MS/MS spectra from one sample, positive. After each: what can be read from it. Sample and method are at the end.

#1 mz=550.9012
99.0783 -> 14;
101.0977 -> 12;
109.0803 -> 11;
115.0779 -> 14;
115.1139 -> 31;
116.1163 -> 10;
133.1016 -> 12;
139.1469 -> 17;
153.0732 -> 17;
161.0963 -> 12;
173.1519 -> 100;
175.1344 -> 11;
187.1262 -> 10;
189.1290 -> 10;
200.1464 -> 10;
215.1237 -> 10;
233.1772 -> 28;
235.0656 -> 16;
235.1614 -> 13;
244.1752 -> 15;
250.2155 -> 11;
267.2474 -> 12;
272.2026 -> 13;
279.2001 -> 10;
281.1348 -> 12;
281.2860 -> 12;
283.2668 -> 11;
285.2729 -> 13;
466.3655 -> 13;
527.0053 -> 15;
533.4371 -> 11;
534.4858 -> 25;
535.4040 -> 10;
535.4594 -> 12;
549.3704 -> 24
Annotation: Low-mass fragments fit 139.1469 C10H19+, 133.1016 C10H13+. RT 8.5 min.

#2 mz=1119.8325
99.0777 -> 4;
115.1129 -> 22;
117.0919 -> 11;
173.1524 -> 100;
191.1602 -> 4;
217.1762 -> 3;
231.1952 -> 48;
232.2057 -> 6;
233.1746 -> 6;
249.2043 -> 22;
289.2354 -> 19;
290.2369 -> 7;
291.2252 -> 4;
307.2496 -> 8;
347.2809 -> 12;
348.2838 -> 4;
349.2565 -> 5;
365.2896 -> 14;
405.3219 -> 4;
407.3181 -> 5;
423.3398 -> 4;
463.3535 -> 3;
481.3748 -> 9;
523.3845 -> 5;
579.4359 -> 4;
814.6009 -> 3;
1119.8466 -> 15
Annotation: Low-mass fragments fit 117.0919 C6H13O2+, 115.1129 C7H15O+. RT 8.7 min.

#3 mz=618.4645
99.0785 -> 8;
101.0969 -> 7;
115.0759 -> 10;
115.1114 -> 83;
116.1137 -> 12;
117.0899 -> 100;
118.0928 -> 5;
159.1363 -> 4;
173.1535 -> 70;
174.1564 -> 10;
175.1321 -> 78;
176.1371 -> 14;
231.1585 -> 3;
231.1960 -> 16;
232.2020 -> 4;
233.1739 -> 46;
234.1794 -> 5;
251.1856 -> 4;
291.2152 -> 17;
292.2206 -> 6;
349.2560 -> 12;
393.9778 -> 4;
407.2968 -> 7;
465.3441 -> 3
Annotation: Low-mass fragments fit 115.0759 C6H11O2+, 101.0969 C6H13O+. RT 9.0 min.

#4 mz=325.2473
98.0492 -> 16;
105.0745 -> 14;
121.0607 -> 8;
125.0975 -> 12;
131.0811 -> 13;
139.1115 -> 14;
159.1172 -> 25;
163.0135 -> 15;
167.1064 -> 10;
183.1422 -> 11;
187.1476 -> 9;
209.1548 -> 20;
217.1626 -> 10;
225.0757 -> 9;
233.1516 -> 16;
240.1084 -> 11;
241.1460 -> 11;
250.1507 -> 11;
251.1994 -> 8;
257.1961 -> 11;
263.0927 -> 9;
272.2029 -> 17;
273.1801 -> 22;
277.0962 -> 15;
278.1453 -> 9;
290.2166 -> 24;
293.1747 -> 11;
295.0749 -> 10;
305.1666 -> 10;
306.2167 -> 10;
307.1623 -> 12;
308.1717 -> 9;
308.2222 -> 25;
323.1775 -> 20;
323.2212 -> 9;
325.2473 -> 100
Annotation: Best ion formula, uncertain: C18H33N2O3+. RT 3.9 min.

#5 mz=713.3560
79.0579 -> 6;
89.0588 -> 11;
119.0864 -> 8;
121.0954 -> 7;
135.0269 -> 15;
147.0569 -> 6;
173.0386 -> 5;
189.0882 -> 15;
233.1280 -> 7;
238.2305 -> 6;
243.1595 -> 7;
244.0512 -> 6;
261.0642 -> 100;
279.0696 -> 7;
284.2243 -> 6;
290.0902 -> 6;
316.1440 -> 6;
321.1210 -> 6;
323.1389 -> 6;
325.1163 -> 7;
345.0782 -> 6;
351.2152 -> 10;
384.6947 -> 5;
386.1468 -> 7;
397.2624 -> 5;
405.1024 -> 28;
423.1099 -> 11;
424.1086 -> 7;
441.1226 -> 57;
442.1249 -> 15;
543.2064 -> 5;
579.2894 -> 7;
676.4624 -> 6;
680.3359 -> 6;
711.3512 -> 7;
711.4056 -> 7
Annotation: Low-mass fragments fit 119.0864 C9H11+, 89.0588 C4H9O2+. RT 4.5 min.

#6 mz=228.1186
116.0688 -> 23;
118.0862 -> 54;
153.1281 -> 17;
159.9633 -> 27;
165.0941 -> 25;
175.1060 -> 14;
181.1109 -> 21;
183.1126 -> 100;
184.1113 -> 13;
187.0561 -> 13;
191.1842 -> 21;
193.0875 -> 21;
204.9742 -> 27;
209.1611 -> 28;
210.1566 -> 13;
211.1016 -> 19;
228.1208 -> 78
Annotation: Low-mass fragments fit 153.1281 C10H17O+, 118.0862 C5H12NO2+. RT 1.0 min.

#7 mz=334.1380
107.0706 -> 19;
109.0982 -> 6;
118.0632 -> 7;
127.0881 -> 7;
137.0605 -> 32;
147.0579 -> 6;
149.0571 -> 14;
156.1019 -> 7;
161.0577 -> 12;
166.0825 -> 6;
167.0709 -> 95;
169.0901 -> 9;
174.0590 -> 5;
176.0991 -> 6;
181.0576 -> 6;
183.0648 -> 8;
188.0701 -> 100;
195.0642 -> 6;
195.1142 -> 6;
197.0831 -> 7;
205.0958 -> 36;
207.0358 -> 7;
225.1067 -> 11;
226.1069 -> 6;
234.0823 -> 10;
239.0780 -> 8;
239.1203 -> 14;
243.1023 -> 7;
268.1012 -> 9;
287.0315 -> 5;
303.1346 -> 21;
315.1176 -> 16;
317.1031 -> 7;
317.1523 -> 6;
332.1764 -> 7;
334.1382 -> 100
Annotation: Tentatively Golotimod, NC(CCC(=O)NC(Cc1c[nH]c2ccccc12)C(=O)O)C(=O)O or a related isomer (C16H19N3O5, [M+H]+). (p = 0.51). RT 2.2 min.
Candidates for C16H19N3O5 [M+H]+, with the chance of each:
0.25 Golotimod, NC(CCC(=O)NC(Cc1c[nH]c2ccccc12)C(=O)O)C(=O)O
0.75 not listed
Annotated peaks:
107.0706 C4H11O3+
137.0605 C8H9O2+
156.1019 C8H14NO2+
166.0825 C4H12N3O4+
167.0709 C9H11O3+
183.0648 C9H11O4+
188.0701 C11H10NO2+
195.0642 C10H11O4+
205.0958 C11H13N2O2+
226.1069 C11H16NO4+
243.1023 C15H15O3+ (CH5N3O2 lost)
334.1382 precursor

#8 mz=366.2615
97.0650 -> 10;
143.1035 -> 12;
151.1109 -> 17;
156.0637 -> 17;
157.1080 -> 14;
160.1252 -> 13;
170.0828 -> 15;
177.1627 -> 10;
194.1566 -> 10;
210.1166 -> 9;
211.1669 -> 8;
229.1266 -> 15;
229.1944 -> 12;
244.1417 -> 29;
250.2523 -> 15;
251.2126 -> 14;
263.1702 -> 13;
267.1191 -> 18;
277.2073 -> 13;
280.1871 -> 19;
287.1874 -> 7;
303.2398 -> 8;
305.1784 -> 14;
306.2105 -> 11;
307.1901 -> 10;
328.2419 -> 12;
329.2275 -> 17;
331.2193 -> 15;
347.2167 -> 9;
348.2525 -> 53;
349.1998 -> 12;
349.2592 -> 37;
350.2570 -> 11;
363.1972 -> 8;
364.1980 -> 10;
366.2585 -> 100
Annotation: Mass differences fit H2O to 348.2525, C3H9N to 307.1901. RT 5.0 min.

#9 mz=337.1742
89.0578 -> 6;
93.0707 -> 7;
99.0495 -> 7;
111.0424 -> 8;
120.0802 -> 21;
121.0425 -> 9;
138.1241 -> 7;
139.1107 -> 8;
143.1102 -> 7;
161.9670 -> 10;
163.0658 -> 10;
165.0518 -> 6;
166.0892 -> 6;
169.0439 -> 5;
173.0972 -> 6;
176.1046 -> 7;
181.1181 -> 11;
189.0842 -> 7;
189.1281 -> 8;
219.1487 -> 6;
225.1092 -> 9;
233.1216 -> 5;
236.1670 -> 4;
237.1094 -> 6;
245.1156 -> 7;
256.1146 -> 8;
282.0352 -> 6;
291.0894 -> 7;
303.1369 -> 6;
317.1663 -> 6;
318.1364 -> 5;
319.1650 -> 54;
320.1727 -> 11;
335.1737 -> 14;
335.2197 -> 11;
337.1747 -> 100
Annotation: Mass differences fit H2O to 319.1650, HF to 317.1663. Low-mass fragments fit 120.0802 C8H10N+, 93.0707 C7H9+. RT 2.9 min.

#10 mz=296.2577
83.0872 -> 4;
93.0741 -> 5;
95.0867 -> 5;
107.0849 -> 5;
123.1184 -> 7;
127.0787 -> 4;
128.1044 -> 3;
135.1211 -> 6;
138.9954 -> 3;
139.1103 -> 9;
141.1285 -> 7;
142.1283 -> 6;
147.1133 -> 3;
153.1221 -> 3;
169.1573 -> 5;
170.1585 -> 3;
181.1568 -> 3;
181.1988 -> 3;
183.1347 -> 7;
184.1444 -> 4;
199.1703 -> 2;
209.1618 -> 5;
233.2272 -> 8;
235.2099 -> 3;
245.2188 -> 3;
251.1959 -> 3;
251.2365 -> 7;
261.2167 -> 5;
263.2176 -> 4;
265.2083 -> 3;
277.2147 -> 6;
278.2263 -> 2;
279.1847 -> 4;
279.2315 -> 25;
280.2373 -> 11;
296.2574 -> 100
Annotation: Ion formula C18H34NO2+; adduct and structure open. RT 5.9 min.

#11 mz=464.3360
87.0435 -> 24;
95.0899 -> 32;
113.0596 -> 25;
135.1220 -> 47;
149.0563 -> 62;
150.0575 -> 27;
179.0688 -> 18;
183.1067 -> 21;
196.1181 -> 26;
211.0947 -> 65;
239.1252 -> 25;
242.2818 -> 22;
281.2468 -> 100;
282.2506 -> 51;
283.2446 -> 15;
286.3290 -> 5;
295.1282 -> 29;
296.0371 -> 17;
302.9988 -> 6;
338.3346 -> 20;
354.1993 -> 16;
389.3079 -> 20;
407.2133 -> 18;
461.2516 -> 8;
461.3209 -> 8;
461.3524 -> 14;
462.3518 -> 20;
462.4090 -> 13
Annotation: Best ion formula, uncertain: C27H46NO5+. RT 8.4 min.

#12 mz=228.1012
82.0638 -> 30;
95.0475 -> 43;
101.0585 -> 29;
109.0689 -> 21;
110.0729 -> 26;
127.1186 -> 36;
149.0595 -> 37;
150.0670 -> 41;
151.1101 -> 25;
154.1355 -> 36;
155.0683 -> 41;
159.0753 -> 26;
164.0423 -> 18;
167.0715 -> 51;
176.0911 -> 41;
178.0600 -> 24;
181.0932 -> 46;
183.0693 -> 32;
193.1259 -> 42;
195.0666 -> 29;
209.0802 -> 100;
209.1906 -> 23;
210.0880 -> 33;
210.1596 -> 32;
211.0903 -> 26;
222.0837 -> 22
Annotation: C14H14NO2+; most likely C14H13NO2 as [M+H]+. No structure assigned. Much of the strong signal is not assigned to this ion. RT 2.3 min.

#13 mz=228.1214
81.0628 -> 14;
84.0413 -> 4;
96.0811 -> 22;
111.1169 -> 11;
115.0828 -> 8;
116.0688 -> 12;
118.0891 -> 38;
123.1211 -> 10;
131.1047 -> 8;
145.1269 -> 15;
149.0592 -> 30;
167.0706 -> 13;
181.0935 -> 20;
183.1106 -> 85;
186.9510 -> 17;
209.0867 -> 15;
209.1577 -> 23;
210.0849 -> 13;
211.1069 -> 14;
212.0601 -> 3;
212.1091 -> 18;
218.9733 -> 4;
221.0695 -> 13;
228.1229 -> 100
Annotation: Low-mass fragments fit 111.1169 C8H15+, 96.0811 C6H10N+. RT 1.0 min.

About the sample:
Organism or sample type: Homo sapiens
MS platform: maXis
Preparation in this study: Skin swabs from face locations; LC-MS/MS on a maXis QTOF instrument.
Sample: material: facial skin swab; time: day 1, 4 hours after first use; treatment: Colgate facial cleanser
Title: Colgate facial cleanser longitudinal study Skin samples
